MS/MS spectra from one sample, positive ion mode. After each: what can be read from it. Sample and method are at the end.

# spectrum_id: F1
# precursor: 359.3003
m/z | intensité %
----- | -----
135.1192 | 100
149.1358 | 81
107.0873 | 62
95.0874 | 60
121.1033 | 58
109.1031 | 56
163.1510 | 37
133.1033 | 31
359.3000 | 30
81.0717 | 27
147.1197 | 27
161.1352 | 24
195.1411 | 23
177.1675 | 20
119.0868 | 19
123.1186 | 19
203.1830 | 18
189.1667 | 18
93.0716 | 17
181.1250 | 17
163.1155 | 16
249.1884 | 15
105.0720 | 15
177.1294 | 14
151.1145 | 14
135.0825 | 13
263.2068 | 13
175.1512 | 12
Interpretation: Small ions: 123.1186 C9H15+, 119.0868 C9H11+. Eluted at 7.0 min.

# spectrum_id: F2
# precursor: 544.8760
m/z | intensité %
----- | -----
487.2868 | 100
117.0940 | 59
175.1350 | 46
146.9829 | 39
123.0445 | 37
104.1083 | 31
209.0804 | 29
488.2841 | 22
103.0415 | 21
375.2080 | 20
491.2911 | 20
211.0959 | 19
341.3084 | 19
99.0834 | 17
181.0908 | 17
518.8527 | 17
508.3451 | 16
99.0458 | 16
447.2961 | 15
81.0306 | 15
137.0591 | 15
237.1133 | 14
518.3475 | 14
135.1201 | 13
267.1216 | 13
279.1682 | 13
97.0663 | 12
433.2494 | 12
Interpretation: Small ions: 104.1083 C5H14NO+, 97.0663 C6H9O+. Often a marker: 104.1083 (choline); isomers are possible. Eluted at 7.3 min.

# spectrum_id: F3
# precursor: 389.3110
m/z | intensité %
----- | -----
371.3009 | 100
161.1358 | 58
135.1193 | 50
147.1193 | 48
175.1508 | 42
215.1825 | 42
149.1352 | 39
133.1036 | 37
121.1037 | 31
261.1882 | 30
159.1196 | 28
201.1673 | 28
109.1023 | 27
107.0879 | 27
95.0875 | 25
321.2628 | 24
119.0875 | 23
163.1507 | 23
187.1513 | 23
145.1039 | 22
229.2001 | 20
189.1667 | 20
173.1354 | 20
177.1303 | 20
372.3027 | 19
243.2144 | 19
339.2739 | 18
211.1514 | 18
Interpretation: Neutral losses: H2O to 371.3009. Small ions: 109.1023 C8H13+. Eluted at 7.0 min.

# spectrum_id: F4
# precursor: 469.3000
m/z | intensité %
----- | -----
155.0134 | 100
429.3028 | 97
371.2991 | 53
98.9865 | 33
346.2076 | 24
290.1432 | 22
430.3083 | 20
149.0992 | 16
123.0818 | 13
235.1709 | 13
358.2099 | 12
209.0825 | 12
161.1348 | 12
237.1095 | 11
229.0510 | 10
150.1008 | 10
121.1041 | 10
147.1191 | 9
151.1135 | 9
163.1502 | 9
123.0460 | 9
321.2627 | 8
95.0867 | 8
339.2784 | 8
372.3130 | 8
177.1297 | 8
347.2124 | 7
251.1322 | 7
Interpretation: Tentative composition C26H45O5S+. (p = 0.52). Eluted at 6.9 min.
Annotated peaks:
- 95.0867 C7H11+
- 123.0818 C8H11O+
- 149.0992 C7H17OS+
- 151.1135 C10H15O+
- 209.0825 C11H13O4+
- 235.1709 C15H23O2+
- 251.1322 C11H23O4S+
- 371.2991 C22H43O2S+ (C4H2O3 lost)

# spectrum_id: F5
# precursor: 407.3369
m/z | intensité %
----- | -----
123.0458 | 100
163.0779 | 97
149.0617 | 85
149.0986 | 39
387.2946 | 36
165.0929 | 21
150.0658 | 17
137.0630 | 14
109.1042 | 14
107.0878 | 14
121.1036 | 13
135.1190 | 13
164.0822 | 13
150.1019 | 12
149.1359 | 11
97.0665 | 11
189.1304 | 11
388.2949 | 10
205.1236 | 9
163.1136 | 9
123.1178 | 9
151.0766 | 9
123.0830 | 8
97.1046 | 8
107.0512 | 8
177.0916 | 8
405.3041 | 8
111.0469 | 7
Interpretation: Small ions: 165.0929 C10H13O2+, 163.1136 C11H15O+, 123.1178 C9H15+, 123.0458 C7H7O2+. Eluted at 7.3 min.

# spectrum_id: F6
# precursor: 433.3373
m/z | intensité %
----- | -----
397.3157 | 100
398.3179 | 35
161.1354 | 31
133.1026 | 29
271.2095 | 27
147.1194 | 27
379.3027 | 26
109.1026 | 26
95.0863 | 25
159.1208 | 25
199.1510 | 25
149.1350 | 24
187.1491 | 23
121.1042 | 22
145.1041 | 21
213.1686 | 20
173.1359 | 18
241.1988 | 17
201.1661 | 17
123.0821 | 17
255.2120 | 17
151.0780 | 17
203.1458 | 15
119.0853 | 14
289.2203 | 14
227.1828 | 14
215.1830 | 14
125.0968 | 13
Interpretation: Neutral losses: 2 H2O to 397.3157. Small ions: 133.1026 C10H13+, 123.0821 C8H11O+, 109.1026 C8H13+, 95.0863 C7H11+. Eluted at 6.6 min.

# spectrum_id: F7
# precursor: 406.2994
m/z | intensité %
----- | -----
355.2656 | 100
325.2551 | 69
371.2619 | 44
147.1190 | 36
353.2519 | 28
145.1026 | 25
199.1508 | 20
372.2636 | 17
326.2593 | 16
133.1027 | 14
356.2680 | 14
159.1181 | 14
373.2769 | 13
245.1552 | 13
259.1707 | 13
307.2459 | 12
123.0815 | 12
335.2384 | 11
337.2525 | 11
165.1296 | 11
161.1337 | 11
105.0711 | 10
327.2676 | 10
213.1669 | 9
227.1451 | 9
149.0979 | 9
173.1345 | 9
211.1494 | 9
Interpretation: Ion C24H40NO4+, likely [M+NH4]+ of C24H36O4; structure open. Eluted at 5.8 min.

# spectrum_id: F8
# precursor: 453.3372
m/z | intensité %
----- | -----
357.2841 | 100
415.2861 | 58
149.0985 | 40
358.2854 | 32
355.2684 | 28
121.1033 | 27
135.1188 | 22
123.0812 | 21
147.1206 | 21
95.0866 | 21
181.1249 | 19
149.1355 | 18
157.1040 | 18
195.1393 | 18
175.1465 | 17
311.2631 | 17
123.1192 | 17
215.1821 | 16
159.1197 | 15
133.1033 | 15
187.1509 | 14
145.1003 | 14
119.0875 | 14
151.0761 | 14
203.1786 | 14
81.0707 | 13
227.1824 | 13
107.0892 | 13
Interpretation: Small ions: 95.0866 C7H11+, 81.0707 C6H9+. Eluted at 6.1 min.

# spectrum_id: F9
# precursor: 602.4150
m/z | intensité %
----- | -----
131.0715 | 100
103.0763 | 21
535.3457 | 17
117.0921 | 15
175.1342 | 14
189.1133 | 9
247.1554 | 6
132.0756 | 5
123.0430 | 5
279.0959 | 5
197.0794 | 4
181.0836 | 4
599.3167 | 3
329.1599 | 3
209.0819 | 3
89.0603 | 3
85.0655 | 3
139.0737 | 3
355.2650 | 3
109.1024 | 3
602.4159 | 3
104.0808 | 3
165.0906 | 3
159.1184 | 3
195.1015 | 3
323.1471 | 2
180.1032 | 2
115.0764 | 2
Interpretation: Tentative formulas, best first: C30H62NNaO7P+ (93% of fragment height). Small ions: 131.0715 C6H11O3+, 117.0921 C6H13O2+. Eluted at 5.2 min.

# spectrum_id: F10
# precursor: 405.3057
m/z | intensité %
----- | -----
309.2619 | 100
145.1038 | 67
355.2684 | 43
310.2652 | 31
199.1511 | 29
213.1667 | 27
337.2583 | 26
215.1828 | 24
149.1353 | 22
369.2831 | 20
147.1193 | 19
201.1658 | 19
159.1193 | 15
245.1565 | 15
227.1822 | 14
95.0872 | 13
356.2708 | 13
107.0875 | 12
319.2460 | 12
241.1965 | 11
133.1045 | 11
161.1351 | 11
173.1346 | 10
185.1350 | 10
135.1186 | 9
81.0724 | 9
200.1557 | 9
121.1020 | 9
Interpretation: Neutral losses: 2 H2O to 369.2831. Small ions: 173.1346 C13H17+, 135.1186 C10H15+, 121.1020 C9H13+. Eluted at 6.7 min.

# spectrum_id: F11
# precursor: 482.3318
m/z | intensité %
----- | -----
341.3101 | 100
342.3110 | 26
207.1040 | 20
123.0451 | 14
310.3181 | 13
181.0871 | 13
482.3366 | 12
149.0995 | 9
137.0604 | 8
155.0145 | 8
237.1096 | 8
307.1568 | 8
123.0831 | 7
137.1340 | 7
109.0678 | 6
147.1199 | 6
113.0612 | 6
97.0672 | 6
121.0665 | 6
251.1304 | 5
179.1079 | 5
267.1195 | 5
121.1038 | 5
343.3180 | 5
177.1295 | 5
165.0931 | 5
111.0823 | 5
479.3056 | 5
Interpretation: Neutral losses: C2H8NO4P to 341.3101. Small ions: 137.1340 C10H17+, 121.0665 C8H9O+, 113.0612 C6H9O2+. Eluted at 7.1 min.

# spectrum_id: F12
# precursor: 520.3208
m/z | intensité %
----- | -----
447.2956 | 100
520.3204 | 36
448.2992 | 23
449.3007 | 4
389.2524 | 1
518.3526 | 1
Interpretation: Tentative composition C24H48NaO10+. What was isolated is the M+1 isotope of that ion. (p = 0.68). Eluted at 5.1 min.

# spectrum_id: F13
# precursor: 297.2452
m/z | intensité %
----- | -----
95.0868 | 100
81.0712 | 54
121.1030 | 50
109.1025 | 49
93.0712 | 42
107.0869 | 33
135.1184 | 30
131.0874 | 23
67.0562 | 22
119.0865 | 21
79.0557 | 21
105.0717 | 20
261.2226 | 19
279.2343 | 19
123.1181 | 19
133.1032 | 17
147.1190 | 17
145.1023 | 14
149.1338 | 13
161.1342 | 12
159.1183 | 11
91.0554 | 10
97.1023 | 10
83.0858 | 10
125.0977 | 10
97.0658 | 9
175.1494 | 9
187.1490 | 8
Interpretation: Tentatively the lipid FA 18:2;O (C18H32O3, [M+H]+). (p = 0.55). Eluted at 5.7 min.
Annotated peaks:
- 79.0557 C6H7+
- 81.0712 C6H9+
- 83.0858 C6H11+
- 91.0554 C7H7+
- 93.0712 C7H9+
- 95.0868 C7H11+
- 97.0658 C6H9O+
- 97.1023 C7H13+
- 107.0869 C8H11+
- 109.1025 C8H13+
- 119.0865 C9H11+
- 123.1181 C9H15+
- 125.0977 C8H13O+
- 135.1184 C10H15+
- 145.1023 C11H13+
- 149.1338 C11H17+
- 159.1183 C12H15+
- 161.1342 C12H17+
- 261.2226 C18H29O+ (2 H2O lost)
- 279.2343 C18H31O2+ (H2O lost)

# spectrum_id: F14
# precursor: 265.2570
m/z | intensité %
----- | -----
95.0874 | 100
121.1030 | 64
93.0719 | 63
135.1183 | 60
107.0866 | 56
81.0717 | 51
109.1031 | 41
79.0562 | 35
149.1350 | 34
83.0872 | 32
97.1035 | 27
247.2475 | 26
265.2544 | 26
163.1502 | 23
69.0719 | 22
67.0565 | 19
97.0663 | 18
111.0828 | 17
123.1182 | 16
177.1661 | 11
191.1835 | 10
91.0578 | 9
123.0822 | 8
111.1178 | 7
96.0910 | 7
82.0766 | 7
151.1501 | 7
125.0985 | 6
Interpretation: Neutral losses: H2O to 247.2475. Eluted at 7.2 min.

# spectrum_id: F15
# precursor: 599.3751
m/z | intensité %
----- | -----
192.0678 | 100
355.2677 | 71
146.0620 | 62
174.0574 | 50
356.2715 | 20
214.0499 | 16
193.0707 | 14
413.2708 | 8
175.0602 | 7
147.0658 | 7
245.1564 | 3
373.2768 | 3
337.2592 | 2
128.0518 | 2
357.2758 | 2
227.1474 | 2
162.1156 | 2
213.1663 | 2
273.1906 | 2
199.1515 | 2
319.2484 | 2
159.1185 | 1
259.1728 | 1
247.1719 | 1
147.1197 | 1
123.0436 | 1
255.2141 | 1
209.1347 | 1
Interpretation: Ion C34H51N2O7+, likely [M+NH4]+ of C34H47NO7; structure open. Eluted at 6.2 min.

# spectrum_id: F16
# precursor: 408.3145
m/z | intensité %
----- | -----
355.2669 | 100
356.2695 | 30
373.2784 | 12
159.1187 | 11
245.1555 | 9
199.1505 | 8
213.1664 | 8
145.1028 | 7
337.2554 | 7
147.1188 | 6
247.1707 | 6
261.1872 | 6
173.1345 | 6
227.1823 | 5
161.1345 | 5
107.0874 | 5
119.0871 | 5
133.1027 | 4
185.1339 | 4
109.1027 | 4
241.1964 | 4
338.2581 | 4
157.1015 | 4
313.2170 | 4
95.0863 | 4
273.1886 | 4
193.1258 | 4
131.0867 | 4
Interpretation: [M+NH4]+ of C24H38O4; a weak lead is 7alpha-hydroxy-3-oxo-5beta-cholan-24-oate, CC(CCC(=O)O)C1CCC2C3C(O)CC4CC(=O)CCC4(C)C3CCC12C or something close to it. (p = 0.67). Eluted at 5.9 min.
Annotated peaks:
- 109.1027 C8H13+
- 119.0871 C9H11+
- 133.1027 C10H13+
- 145.1028 C11H13+
- 157.1015 C12H13+
- 159.1187 C12H15+
- 173.1345 C13H17+
- 185.1339 C14H17+
- 199.1505 C15H19+
- 213.1664 C16H21+
- 247.1707 C16H23O2+
- 261.1872 C17H25O2+
- 313.2170 C21H29O2+ (C3H13NO2 lost)
- 337.2554 C24H33O+ (H9NO3 lost)
- 355.2669 C24H35O2+ (2 H2O + NH3 lost)
Candidates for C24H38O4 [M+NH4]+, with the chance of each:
- Apocholic acid, CC(CCC(=O)O)C1CCC2=C3CCC4CC(O)CCC4(C)C3CC(O)C21C 30%
- 7alpha-hydroxy-3-oxo-5beta-cholan-24-oate, CC(CCC(=O)O)C1CCC2C3C(O)CC4CC(=O)CCC4(C)C3CCC12C 12%
- not listed 58%

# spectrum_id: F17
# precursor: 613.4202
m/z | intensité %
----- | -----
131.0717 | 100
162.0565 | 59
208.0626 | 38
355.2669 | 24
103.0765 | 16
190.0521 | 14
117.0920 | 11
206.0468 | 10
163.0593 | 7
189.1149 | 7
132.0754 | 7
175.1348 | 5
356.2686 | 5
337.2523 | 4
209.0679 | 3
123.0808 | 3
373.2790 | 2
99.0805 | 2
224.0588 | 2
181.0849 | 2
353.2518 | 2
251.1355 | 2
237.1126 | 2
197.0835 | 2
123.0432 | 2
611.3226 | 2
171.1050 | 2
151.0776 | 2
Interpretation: Tentative composition C30H61O12+. This scan alone may not settle the call. Eluted at 5.7 min.

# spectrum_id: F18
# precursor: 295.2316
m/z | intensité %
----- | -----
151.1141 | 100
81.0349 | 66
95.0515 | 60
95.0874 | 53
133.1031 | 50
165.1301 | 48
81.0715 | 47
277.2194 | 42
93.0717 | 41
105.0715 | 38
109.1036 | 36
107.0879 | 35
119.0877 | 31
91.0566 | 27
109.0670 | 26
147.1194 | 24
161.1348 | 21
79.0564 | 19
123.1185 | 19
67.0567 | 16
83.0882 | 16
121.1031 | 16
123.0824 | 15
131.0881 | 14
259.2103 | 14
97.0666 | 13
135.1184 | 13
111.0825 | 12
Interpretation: Neutral losses: 2 H2O to 259.2103. Small ions: 81.0349 C5H5O+. Eluted at 6.8 min.

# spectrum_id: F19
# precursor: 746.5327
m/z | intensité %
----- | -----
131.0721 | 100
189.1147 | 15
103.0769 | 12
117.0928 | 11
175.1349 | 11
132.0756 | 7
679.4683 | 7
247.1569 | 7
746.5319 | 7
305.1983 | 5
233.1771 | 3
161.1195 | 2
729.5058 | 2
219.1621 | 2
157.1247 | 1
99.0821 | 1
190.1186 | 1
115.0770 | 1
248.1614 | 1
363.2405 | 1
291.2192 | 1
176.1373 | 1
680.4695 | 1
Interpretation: Tentative composition C36H76NO14+. Class: Organooxygen compounds. (p = 0.65). Eluted at 6.2 min.
Annotated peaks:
- 103.0769 C5H11O2+
- 131.0721 C6H11O3+
- 175.1349 C9H19O3+
- 189.1147 C12H15NO+•
- 247.1569 C12H23O5+
- 305.1983 C15H29O6+
- 679.4683 C35H67O12+ (CH9NO2 lost)
- 746.5319 C36H76NO14+ (precursor)
Candidates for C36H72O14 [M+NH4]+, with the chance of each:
- CC(O)COC(C)COC(C)COC(C)COC(C)COC(C)COC(C)COC(C)COC(C)COC(C)COC(C)COC(C)C(=O)O (in silico) 17%
- not listed 83%

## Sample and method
Source: Mus musculus
Instrument: maXis
Preparation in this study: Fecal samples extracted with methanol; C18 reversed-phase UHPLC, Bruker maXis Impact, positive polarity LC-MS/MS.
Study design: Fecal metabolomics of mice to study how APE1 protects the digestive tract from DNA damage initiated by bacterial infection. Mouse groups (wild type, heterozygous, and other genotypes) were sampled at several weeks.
Extract: methanol
Material: feces
Method: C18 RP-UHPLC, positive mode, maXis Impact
Title: SEED Mouse Fecal
